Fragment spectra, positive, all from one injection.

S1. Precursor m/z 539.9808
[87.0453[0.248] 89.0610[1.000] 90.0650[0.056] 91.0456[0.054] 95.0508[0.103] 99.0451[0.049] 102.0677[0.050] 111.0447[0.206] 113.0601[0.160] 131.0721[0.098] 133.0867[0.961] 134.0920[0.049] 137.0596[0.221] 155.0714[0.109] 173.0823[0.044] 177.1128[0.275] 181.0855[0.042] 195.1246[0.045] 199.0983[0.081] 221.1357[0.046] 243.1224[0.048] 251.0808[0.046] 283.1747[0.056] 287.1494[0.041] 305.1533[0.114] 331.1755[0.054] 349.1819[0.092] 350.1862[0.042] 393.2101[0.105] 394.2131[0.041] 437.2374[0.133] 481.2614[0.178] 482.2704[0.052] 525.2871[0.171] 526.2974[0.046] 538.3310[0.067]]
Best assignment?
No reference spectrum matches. No confident formula. Fragments with one fitting formula: 155.0714 C8H11O3+, 133.0867 C6H13O3+, 89.0610 C4H9O2+, 87.0453 C4H7O2+. Eluted at 4.2 min.

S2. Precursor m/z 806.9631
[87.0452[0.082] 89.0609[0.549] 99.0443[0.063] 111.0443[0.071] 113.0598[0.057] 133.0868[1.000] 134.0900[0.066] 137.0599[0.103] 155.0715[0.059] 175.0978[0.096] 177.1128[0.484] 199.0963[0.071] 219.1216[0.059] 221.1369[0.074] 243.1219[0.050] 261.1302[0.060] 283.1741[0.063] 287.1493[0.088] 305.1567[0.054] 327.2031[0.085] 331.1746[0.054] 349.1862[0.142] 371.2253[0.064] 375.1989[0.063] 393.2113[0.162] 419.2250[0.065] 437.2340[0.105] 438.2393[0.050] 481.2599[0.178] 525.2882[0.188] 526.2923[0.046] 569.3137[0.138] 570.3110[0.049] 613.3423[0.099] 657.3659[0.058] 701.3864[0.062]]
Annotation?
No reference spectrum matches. No confident formula. Fragments with one fitting formula: 155.0715 C8H11O3+, 133.0868 C6H13O3+, 89.0609 C4H9O2+, 87.0452 C4H7O2+. Eluted at 4.2 min.

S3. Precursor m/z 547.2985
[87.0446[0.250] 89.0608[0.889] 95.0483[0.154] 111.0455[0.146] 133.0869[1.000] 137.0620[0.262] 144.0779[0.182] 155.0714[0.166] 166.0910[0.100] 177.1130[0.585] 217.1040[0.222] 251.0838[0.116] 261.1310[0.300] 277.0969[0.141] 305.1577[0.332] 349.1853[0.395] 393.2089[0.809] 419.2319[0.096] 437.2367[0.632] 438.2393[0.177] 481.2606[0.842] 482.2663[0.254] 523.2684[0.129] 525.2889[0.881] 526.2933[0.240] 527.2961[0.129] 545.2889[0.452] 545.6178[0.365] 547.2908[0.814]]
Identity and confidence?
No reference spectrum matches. No confident formula. Mass differences fit HF to 527.2961. Fragments with one fitting formula: 155.0714 C8H11O3+, 133.0869 C6H13O3+, 111.0455 C6H7O2+, 89.0608 C4H9O2+, 87.0446 C4H7O2+. Eluted at 4.2 min.

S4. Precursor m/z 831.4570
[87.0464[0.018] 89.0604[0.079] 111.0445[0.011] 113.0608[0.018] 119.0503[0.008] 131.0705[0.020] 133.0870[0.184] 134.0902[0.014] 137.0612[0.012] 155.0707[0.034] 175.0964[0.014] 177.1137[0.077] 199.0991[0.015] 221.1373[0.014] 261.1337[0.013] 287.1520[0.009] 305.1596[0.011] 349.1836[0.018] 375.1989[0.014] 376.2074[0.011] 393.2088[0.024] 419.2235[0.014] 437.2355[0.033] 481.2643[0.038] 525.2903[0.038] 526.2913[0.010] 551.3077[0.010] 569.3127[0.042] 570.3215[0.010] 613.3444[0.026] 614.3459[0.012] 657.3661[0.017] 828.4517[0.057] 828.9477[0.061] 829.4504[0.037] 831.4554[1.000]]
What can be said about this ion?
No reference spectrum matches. No confident formula. Fragments with one fitting formula: 137.0612 C8H9O2+, 133.0870 C6H13O3+, 113.0608 C6H9O2+, 89.0604 C4H9O2+. Eluted at 4.2 min.

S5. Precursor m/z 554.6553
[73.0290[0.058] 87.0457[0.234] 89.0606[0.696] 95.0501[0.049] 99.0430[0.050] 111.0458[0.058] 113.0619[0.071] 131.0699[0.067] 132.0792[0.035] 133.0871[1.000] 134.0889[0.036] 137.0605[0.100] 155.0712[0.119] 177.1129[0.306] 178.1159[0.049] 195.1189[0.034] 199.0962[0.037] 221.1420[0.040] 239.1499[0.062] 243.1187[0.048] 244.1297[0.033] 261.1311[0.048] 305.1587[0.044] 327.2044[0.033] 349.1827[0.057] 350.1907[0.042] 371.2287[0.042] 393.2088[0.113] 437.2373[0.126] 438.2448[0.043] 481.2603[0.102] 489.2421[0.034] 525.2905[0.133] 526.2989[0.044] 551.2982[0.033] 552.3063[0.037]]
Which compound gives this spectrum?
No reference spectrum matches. No confident formula. Fragments with one fitting formula: 155.0712 C8H11O3+, 133.0871 C6H13O3+, 89.0606 C4H9O2+, 73.0290 C3H5O2+. Eluted at 4.2 min.

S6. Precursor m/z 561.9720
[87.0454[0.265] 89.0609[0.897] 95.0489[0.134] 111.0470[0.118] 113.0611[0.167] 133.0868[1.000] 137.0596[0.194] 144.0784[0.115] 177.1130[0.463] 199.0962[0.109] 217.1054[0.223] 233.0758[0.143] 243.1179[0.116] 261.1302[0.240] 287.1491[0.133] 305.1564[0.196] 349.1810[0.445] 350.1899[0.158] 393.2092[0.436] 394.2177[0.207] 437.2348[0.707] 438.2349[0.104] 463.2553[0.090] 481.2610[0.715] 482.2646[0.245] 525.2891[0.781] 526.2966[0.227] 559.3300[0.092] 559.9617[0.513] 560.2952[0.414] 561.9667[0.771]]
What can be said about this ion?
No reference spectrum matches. No confident formula. Fragments with one fitting formula: 133.0868 C6H13O3+, 113.0611 C6H9O2+, 89.0609 C4H9O2+. Eluted at 4.2 min.

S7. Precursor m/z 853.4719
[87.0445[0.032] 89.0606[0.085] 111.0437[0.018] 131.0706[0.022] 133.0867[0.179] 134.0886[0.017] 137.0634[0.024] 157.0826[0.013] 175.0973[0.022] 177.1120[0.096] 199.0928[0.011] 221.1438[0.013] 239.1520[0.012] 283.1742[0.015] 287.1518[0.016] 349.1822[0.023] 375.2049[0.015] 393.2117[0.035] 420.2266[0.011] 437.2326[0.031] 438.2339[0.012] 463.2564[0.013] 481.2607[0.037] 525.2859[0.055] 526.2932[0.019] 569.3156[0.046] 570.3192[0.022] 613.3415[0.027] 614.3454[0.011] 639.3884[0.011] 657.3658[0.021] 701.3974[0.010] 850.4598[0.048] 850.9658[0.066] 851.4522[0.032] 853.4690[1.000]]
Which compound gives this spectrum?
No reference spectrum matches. No confident formula. Fragments with one fitting formula: 133.0867 C6H13O3+, 89.0606 C4H9O2+, 87.0445 C4H7O2+. Eluted at 4.2 min.

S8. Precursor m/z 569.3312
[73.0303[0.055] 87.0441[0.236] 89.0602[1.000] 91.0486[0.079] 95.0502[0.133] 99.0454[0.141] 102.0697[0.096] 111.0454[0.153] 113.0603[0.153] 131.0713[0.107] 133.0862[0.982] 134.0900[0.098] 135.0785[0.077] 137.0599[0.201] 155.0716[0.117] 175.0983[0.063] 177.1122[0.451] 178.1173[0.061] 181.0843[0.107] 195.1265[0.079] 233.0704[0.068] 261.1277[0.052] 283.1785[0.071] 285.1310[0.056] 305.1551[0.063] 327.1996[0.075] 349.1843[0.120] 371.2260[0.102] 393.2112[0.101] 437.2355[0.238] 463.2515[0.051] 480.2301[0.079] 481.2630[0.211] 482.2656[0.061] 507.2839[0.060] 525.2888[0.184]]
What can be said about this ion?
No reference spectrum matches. No confident formula. Fragments with one fitting formula: 155.0716 C8H11O3+, 131.0713 C6H11O3+, 111.0454 C6H7O2+, 99.0454 C5H7O2+, 95.0502 C6H7O+, 89.0602 C4H9O2+, 87.0441 C4H7O2+. Eluted at 4.2 min.

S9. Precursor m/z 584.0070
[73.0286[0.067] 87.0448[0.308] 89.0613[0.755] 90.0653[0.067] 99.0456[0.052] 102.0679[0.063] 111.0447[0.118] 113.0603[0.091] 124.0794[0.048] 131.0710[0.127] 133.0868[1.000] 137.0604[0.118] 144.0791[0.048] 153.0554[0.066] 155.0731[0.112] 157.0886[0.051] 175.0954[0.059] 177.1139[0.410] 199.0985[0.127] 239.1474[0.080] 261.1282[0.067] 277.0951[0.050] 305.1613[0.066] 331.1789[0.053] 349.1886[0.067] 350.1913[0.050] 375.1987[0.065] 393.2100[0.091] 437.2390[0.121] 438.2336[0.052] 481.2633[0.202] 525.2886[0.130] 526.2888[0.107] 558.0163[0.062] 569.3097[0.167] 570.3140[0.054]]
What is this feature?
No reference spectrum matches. No confident formula. Fragments with one fitting formula: 133.0868 C6H13O3+, 131.0710 C6H11O3+, 113.0603 C6H9O2+, 87.0448 C4H7O2+, 73.0286 C3H5O2+. Eluted at 4.3 min.

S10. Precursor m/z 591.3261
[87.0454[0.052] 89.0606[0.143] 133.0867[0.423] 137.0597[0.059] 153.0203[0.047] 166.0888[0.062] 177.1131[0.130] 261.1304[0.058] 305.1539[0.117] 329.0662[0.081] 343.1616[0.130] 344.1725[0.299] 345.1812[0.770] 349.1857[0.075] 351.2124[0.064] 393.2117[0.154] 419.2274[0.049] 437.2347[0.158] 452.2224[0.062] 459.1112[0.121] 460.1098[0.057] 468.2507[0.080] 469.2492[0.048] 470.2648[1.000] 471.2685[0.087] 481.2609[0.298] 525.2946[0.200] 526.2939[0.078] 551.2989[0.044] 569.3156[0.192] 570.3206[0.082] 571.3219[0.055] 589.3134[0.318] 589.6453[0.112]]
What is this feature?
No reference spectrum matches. No confident formula. Fragments with one fitting formula: 133.0867 C6H13O3+, 89.0606 C4H9O2+. Eluted at 4.3 min.

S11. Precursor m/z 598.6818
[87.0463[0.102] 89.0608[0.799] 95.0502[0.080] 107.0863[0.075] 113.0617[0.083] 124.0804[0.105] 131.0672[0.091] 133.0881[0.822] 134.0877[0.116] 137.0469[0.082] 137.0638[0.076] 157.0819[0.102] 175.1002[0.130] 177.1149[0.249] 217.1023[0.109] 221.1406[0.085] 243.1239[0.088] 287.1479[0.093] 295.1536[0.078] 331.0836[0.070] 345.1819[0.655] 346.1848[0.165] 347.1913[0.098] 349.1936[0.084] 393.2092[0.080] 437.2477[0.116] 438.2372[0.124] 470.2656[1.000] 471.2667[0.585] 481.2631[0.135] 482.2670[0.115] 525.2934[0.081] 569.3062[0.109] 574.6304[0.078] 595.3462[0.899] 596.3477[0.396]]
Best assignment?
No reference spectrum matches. No confident formula. Fragments with one fitting formula: 107.0863 C8H11+, 95.0502 C6H7O+, 89.0608 C4H9O2+. Eluted at 4.3 min.

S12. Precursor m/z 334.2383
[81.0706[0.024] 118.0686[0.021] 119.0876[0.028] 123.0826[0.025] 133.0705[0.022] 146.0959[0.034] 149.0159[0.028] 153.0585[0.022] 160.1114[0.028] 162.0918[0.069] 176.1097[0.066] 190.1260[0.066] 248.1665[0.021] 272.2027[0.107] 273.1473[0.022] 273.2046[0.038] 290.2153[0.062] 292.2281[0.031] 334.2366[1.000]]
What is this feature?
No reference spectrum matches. No confident formula. Mass differences fit C2H2O to 292.2281. Fragments with one fitting formula: 81.0706 C6H9+. Eluted at 4.3 min.

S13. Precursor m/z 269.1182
[91.0542[0.033] 103.0562[0.025] 105.0715[0.026] 107.0483[0.055] 119.0866[0.041](C9H11+ (loss of C8H6O3)) 121.0635[0.111] 123.0827[0.048] 133.0642[0.136] 147.0461[0.035] 147.0798[0.071] 157.0653[0.028] 161.0982[0.022] 162.0664[0.081] 165.0693[0.025] 175.0768[1.000](C11H11O2+ (loss of C6H6O)) 176.0785[0.112] 181.1013[0.034] 194.0731[0.046] 209.0936[0.072] 212.0903[0.029] 213.0484[0.024] 227.1079[0.034] 251.1047[0.062] 254.0574[0.022] 269.1207[0.057](C17H17O3+ precursor)]
What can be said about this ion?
Composition C17H17O3+; not identified further. This scan alone may not settle the call. Eluted at 4.4 min.

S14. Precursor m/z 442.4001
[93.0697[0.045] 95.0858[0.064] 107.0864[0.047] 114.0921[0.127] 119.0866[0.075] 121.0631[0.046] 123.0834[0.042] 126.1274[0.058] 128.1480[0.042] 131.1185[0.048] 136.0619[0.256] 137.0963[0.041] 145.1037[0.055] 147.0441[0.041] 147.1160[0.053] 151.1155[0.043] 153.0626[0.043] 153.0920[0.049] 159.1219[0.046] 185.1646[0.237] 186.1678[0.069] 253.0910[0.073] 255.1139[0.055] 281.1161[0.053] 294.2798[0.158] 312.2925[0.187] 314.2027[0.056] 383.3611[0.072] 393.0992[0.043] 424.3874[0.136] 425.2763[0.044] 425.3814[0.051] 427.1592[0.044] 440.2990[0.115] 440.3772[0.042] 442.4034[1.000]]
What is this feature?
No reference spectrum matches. No confident formula. Fragments with one fitting formula: 119.0866 C9H11+, 114.0921 C6H12NO+, 107.0864 C8H11+, 95.0858 C7H11+, 93.0697 C7H9+. Eluted at 4.6 min.

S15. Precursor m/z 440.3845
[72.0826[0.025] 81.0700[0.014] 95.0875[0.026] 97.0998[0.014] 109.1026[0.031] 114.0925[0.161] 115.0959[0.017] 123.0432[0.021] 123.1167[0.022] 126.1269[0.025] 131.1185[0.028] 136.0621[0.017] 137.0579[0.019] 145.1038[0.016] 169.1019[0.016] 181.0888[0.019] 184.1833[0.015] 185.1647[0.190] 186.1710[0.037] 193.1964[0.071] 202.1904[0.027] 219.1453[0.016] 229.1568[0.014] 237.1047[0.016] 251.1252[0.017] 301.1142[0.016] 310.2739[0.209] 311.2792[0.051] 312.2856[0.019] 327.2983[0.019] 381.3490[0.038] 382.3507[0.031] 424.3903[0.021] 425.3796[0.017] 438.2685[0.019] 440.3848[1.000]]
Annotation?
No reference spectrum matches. No confident formula. Fragments with one fitting formula: 169.1019 C13H13+, 123.1167 C9H15+, 114.0925 C6H12NO+, 109.1026 C8H13+, 81.0700 C6H9+. Eluted at 4.6 min.

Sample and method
Source: Diceros bicornis
Instrument: maXis
Study design: Serum metabolomes of three rhinoceros species (black, greater one-horned, southern white) were profiled by untargeted LC-MS/MS. Serum was analysed undigested and after in vitro digestion, with blanks, pools and standards as controls.
Preparation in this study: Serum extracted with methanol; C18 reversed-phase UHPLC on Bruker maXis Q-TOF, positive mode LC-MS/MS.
Extract: methanol
Material: serum
Title: SD Zoo - Rhino serum - 2020
Keywords: Rhino, serum metabolome
